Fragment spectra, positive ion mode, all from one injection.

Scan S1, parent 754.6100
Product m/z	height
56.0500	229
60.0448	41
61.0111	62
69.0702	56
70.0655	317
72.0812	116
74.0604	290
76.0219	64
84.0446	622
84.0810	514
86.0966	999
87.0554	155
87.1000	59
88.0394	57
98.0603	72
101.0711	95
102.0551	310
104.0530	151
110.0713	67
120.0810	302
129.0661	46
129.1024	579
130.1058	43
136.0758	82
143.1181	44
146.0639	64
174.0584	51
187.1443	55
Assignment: Low-mass fragments fit 136.0758 C8H10NO+, 129.1024 C6H13N2O+, 120.0810 C8H10N+, 110.0713 C5H8N3+, 102.0551 C4H8NO2+, 101.0711 C4H9N2O+, 98.0603 C5H8NO+, 88.0394 C3H6NO2+, 87.0554 C3H7N2O+, 86.0966 C5H12N+, 84.0810 C5H10N+, 84.0446 C4H6NO+, 74.0604 C3H8NO+, 72.0812 C4H10N+, 70.0655 C4H8N+, 69.0702 C5H9+, 56.0500 C3H6N+. Often a marker: 120.0810 (phenylalanine immonium), 86.0966 (leucine or isoleucine immonium), 84.0810 (lysine or pipecolate immonium); isomers are possible. Retention 4.0 min.

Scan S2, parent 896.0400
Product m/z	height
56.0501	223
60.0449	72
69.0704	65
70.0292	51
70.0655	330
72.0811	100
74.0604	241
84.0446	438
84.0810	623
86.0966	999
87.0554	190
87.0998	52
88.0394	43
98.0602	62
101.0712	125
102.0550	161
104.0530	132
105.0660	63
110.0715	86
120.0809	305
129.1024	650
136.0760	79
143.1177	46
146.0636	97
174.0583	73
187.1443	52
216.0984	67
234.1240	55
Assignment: Low-mass fragments fit 136.0760 C8H10NO+, 129.1024 C6H13N2O+, 120.0809 C8H10N+, 110.0715 C5H8N3+, 105.0660 C3H9N2O2+, 102.0550 C4H8NO2+, 101.0712 C4H9N2O+, 98.0602 C5H8NO+, 87.0554 C3H7N2O+, 86.0966 C5H12N+, 84.0810 C5H10N+, 84.0446 C4H6NO+, 74.0604 C3H8NO+, 72.0811 C4H10N+, 70.0655 C4H8N+, 70.0292 C3H4NO+, 69.0704 C5H9+, 60.0449 C2H6NO+, 56.0501 C3H6N+. Often a marker: 120.0809 (phenylalanine immonium), 86.0966 (leucine or isoleucine immonium), 84.0810 (lysine or pipecolate immonium); isomers are possible. Retention 4.0 min.

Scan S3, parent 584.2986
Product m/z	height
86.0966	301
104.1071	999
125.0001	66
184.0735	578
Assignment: Low-mass fragments fit 104.1071 C5H14NO+, 86.0966 C5H12N+. Often a marker: 104.1071 (choline); isomers are possible. Retention 6.1 min.

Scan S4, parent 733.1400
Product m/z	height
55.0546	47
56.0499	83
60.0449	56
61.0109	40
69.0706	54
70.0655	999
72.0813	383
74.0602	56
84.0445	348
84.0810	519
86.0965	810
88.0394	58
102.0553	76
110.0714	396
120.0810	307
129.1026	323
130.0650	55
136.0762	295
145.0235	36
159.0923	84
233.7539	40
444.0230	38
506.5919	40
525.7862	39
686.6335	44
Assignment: Low-mass fragments fit 159.0923 C10H11N2+, 136.0762 C8H10NO+, 130.0650 C9H8N+, 129.1026 C6H13N2O+, 120.0810 C8H10N+, 110.0714 C5H8N3+, 102.0553 C4H8NO2+, 88.0394 C3H6NO2+, 86.0965 C5H12N+, 84.0810 C5H10N+, 84.0445 C4H6NO+, 74.0602 C3H8NO+, 72.0813 C4H10N+, 70.0655 C4H8N+, 69.0706 C5H9+, 60.0449 C2H6NO+, 56.0499 C3H6N+. Often a marker: 136.0762 (tyrosine immonium), 120.0810 (phenylalanine immonium), 110.0714 (histidine immonium); isomers are possible. Retention 4.8 min.

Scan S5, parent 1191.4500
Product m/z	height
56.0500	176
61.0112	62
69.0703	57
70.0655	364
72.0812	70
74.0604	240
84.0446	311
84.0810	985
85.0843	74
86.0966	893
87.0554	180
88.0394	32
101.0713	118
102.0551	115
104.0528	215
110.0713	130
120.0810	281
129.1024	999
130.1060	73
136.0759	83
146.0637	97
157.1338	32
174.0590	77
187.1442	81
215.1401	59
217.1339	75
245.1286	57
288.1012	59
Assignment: Low-mass fragments fit 136.0759 C8H10NO+, 129.1024 C6H13N2O+, 120.0810 C8H10N+, 110.0713 C5H8N3+, 102.0551 C4H8NO2+, 101.0713 C4H9N2O+, 87.0554 C3H7N2O+, 86.0966 C5H12N+, 84.0810 C5H10N+, 84.0446 C4H6NO+, 74.0604 C3H8NO+, 72.0812 C4H10N+, 70.0655 C4H8N+, 69.0703 C5H9+, 56.0500 C3H6N+. Often a marker: 120.0810 (phenylalanine immonium), 86.0966 (leucine or isoleucine immonium), 84.0810 (lysine or pipecolate immonium); isomers are possible. Retention 4.2 min.

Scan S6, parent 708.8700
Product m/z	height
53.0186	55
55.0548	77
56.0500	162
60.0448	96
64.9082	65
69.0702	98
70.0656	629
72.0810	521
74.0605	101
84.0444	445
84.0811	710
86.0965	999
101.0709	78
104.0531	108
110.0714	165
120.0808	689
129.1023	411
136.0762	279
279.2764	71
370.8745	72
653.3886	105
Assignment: Low-mass fragments fit 136.0762 C8H10NO+, 129.1023 C6H13N2O+, 120.0808 C8H10N+, 110.0714 C5H8N3+, 101.0709 C4H9N2O+, 86.0965 C5H12N+, 84.0811 C5H10N+, 84.0444 C4H6NO+, 74.0605 C3H8NO+, 72.0810 C4H10N+, 70.0656 C4H8N+, 69.0702 C5H9+, 60.0448 C2H6NO+, 56.0500 C3H6N+, 55.0548 C4H7+. Often a marker: 136.0762 (tyrosine immonium), 120.0808 (phenylalanine immonium), 110.0714 (histidine immonium); isomers are possible. Retention 5.0 min.

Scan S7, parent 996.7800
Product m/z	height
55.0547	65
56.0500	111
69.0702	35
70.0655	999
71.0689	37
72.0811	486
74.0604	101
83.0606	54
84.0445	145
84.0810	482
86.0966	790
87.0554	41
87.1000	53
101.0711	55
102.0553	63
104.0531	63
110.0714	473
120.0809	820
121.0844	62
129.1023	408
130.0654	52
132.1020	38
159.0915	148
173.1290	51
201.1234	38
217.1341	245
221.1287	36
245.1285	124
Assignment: Low-mass fragments fit 173.1290 C8H17N2O2+, 159.0915 C10H11N2+, 130.0654 C9H8N+, 129.1023 C6H13N2O+, 120.0809 C8H10N+, 110.0714 C5H8N3+, 102.0553 C4H8NO2+, 101.0711 C4H9N2O+, 86.0966 C5H12N+, 84.0810 C5H10N+, 84.0445 C4H6NO+, 83.0606 C4H7N2+, 74.0604 C3H8NO+, 72.0811 C4H10N+, 70.0655 C4H8N+, 56.0500 C3H6N+, 55.0547 C4H7+. Often a marker: 120.0809 (phenylalanine immonium), 110.0714 (histidine immonium), 86.0966 (leucine or isoleucine immonium); isomers are possible. Retention 4.6 min.

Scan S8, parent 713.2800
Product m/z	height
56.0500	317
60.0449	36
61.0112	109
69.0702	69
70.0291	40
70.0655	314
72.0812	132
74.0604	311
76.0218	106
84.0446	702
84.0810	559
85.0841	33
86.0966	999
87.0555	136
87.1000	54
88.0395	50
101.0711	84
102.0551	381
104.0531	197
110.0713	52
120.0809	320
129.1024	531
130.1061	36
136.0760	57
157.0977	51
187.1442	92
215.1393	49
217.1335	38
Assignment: Low-mass fragments fit 157.0977 C7H13N2O2+, 136.0760 C8H10NO+, 129.1024 C6H13N2O+, 120.0809 C8H10N+, 110.0713 C5H8N3+, 102.0551 C4H8NO2+, 101.0711 C4H9N2O+, 88.0395 C3H6NO2+, 87.0555 C3H7N2O+, 86.0966 C5H12N+, 84.0810 C5H10N+, 84.0446 C4H6NO+, 74.0604 C3H8NO+, 72.0812 C4H10N+, 70.0655 C4H8N+, 69.0702 C5H9+, 56.0500 C3H6N+. Often a marker: 120.0809 (phenylalanine immonium), 86.0966 (leucine or isoleucine immonium), 84.0810 (lysine or pipecolate immonium); isomers are possible. Retention 4.0 min.

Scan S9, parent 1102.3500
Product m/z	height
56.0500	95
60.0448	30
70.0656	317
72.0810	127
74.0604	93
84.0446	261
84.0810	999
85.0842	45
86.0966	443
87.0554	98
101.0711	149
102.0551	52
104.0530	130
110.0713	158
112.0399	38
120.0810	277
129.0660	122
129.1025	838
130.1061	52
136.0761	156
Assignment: Low-mass fragments fit 136.0761 C8H10NO+, 129.1025 C6H13N2O+, 129.0660 C5H9N2O2+, 120.0810 C8H10N+, 110.0713 C5H8N3+, 102.0551 C4H8NO2+, 101.0711 C4H9N2O+, 87.0554 C3H7N2O+, 86.0966 C5H12N+, 84.0810 C5H10N+, 84.0446 C4H6NO+, 74.0604 C3H8NO+, 72.0810 C4H10N+, 70.0656 C4H8N+, 56.0500 C3H6N+. Often a marker: 136.0761 (tyrosine immonium), 120.0810 (phenylalanine immonium), 110.0713 (histidine immonium); isomers are possible. Retention 4.3 min.

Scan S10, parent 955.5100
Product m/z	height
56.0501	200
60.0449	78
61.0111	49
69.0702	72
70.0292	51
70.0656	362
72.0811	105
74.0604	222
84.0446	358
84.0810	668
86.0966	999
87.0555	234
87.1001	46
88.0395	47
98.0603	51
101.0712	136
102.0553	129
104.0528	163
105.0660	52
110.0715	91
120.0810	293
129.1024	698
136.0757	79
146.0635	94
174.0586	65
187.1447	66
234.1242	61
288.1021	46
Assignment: Low-mass fragments fit 136.0757 C8H10NO+, 129.1024 C6H13N2O+, 120.0810 C8H10N+, 110.0715 C5H8N3+, 105.0660 C3H9N2O2+, 102.0553 C4H8NO2+, 101.0712 C4H9N2O+, 98.0603 C5H8NO+, 87.0555 C3H7N2O+, 86.0966 C5H12N+, 84.0810 C5H10N+, 84.0446 C4H6NO+, 74.0604 C3H8NO+, 72.0811 C4H10N+, 70.0656 C4H8N+, 70.0292 C3H4NO+, 69.0702 C5H9+, 60.0449 C2H6NO+, 56.0501 C3H6N+. Often a marker: 120.0810 (phenylalanine immonium), 86.0966 (leucine or isoleucine immonium), 84.0810 (lysine or pipecolate immonium); isomers are possible. Retention 4.0 min.

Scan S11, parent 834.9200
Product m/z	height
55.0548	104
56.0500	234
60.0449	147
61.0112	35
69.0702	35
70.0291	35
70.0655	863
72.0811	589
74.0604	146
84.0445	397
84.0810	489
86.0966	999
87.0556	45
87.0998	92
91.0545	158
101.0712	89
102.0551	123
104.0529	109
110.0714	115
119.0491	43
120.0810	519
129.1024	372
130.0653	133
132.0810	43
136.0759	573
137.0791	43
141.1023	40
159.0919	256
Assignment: Low-mass fragments fit 159.0919 C10H11N2+, 136.0759 C8H10NO+, 130.0653 C9H8N+, 129.1024 C6H13N2O+, 120.0810 C8H10N+, 110.0714 C5H8N3+, 102.0551 C4H8NO2+, 101.0712 C4H9N2O+, 91.0545 C7H7+, 86.0966 C5H12N+, 84.0810 C5H10N+, 84.0445 C4H6NO+, 74.0604 C3H8NO+, 72.0811 C4H10N+, 70.0655 C4H8N+, 60.0449 C2H6NO+, 56.0500 C3H6N+, 55.0548 C4H7+. Often a marker: 159.0919 (tryptophan immonium), 136.0759 (tyrosine immonium), 120.0810 (phenylalanine immonium); isomers are possible. Retention 4.8 min.

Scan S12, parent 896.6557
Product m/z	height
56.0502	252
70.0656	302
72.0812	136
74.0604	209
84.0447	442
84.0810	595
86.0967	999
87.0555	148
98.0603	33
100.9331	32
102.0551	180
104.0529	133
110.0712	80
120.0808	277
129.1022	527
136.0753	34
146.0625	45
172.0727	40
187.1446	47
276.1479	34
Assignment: Low-mass fragments fit 129.1022 C6H13N2O+, 120.0808 C8H10N+, 110.0712 C5H8N3+, 102.0551 C4H8NO2+, 87.0555 C3H7N2O+, 86.0967 C5H12N+, 84.0810 C5H10N+, 84.0447 C4H6NO+, 74.0604 C3H8NO+, 72.0812 C4H10N+, 70.0656 C4H8N+, 56.0502 C3H6N+. Often a marker: 120.0808 (phenylalanine immonium), 86.0967 (leucine or isoleucine immonium), 84.0810 (lysine or pipecolate immonium); isomers are possible. Retention 4.4 min.

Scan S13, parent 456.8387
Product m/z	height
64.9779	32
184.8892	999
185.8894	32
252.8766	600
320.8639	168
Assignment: Reads as inorganic or metal-containing ion. Estimated probability 0.80. Retention 11.8 min.

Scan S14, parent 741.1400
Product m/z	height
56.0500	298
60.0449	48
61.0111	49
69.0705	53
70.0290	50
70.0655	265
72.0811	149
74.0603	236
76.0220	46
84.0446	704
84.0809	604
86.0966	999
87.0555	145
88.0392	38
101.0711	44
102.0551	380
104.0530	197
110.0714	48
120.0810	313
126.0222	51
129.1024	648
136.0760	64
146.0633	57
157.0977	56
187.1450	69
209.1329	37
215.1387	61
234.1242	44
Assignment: Low-mass fragments fit 157.0977 C7H13N2O2+, 136.0760 C8H10NO+, 129.1024 C6H13N2O+, 120.0810 C8H10N+, 102.0551 C4H8NO2+, 87.0555 C3H7N2O+, 86.0966 C5H12N+, 84.0809 C5H10N+, 84.0446 C4H6NO+, 74.0603 C3H8NO+, 72.0811 C4H10N+, 70.0655 C4H8N+, 69.0705 C5H9+, 56.0500 C3H6N+. Often a marker: 120.0810 (phenylalanine immonium), 86.0966 (leucine or isoleucine immonium), 84.0809 (lysine or pipecolate immonium); isomers are possible. Retention 4.2 min.

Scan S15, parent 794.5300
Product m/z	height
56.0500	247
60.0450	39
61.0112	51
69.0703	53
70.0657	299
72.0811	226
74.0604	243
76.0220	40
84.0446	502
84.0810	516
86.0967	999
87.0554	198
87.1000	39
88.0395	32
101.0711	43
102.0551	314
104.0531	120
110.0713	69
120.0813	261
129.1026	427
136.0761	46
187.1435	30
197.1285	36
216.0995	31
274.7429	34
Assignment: Low-mass fragments fit 129.1026 C6H13N2O+, 120.0813 C8H10N+, 110.0713 C5H8N3+, 102.0551 C4H8NO2+, 87.0554 C3H7N2O+, 86.0967 C5H12N+, 84.0810 C5H10N+, 84.0446 C4H6NO+, 74.0604 C3H8NO+, 72.0811 C4H10N+, 70.0657 C4H8N+, 69.0703 C5H9+, 56.0500 C3H6N+. Often a marker: 120.0813 (phenylalanine immonium), 86.0967 (leucine or isoleucine immonium), 84.0810 (lysine or pipecolate immonium); isomers are possible. Retention 5.7 min.

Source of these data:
Species: Mus musculus
Acquired on: Q Exactive
Study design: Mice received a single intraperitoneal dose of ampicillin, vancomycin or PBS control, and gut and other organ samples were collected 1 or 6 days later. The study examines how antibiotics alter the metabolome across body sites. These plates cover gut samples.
Run details: material: liver; method: reverse phase C18, positive ESI, Q Exactive; extract: methanol-water (1:1)
Title: ABX 3D Mouse Plates 1-16
Keywords: 3DMouse
